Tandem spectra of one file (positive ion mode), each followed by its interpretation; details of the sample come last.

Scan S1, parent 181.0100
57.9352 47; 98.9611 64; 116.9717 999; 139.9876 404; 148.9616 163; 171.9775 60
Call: Reads as inorganic or metal-containing ion. Retention 11.8 min.

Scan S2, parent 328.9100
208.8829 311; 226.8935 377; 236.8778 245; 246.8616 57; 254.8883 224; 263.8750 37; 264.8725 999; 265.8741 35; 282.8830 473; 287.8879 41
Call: Reads as inorganic or metal-containing ion. Retention 11.9 min.

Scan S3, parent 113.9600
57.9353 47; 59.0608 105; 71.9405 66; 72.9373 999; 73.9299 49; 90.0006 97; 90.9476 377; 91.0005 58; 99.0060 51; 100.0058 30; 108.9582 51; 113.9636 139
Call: Reads as inorganic or metal-containing ion. Retention 11.8 min.

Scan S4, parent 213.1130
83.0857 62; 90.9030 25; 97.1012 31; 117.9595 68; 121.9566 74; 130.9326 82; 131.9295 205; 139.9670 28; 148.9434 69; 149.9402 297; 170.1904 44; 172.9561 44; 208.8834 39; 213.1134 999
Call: Reads as inorganic or metal-containing ion. A better scan would help confirm this. Retention 11.8 min.

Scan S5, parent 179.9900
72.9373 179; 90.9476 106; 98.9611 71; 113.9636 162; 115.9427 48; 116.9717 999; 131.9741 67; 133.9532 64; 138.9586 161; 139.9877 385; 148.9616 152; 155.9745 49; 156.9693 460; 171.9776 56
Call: Reads as inorganic or metal-containing ion. Retention 11.9 min.

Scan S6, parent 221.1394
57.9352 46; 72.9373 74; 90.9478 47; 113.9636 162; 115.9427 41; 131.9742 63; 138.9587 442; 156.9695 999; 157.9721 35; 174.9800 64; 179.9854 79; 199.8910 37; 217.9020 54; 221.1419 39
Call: Reads as inorganic or metal-containing ion. Retention 11.9 min.

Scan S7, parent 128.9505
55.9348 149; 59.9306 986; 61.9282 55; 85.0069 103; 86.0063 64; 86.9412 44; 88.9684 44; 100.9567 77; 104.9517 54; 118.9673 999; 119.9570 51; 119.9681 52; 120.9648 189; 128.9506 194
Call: Reads as inorganic or metal-containing ion. Retention 11.9 min.

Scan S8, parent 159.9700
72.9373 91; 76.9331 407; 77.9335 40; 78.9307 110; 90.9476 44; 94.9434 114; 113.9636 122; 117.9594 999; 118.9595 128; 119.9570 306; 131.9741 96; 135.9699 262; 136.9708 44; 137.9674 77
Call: Reads as inorganic or metal-containing ion. Retention 11.9 min.

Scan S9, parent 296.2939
57.0703 168 <C4H9+>; 60.0448 212 <C2H6NO+>; 69.0701 224 <C5H9+>; 71.0857 148 <C5H11+>; 83.0855 288 <C6H11+>; 85.1011 119 <C6H13+>; 97.1011 217 <C7H13+>; 111.1168 165 <C8H15+>; 117.9594 223; 218.8685 280; 231.8995 145; 232.8700 136; 254.2832 360 <C17H36N+ (loss of C2H2O)>; 296.2941 999 <C19H38NO+ (precursor)>
Call: Ion formula C19H38NO+; adduct and structure open. A better scan would help confirm this. Retention 11.9 min.

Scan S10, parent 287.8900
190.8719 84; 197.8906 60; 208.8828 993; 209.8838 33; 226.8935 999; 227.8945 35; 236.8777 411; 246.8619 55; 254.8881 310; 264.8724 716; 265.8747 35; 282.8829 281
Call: Reads as inorganic or metal-containing ion. Retention 11.9 min.

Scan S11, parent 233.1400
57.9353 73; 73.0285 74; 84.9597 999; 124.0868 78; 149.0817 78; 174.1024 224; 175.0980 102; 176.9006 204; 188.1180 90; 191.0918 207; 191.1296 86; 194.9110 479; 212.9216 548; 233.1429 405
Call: Best ion formula, uncertain: C12H17N4O+. A better scan would help confirm this. Much of the strong signal is not assigned to this ion. Retention 11.9 min.

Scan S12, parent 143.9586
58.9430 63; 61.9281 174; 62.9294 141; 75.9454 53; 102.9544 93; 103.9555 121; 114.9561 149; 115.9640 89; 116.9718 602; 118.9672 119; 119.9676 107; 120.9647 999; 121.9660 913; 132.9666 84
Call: Reads as inorganic or metal-containing ion. Retention 11.9 min.

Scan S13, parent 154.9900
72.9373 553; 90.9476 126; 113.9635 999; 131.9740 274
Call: Reads as inorganic or metal-containing ion. Retention 11.9 min.

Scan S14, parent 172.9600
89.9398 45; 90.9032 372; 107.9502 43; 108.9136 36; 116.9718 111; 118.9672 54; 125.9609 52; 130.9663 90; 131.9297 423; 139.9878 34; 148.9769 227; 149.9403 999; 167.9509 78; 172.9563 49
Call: Reads as inorganic or metal-containing ion. Retention 11.9 min.

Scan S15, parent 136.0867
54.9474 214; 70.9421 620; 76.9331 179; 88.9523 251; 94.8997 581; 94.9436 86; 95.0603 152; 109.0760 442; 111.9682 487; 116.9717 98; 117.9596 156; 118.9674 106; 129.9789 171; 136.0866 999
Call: Ion formula C7H10N3+; adduct and structure open. A better scan would help confirm this. Much of the strong signal is not assigned to this ion. Retention 11.9 min.

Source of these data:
Organism: Mus musculus
Mass spectrometer: Q Exactive
Preparation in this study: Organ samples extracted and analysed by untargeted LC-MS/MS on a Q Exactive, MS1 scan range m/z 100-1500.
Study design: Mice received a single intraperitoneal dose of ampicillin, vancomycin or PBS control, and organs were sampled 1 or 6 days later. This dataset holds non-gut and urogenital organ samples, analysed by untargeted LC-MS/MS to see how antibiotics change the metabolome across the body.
Sample metadata: sex: female; material: heart
Project: ABX 3D Mouse Plates 22-28
Tags: 3DMouse
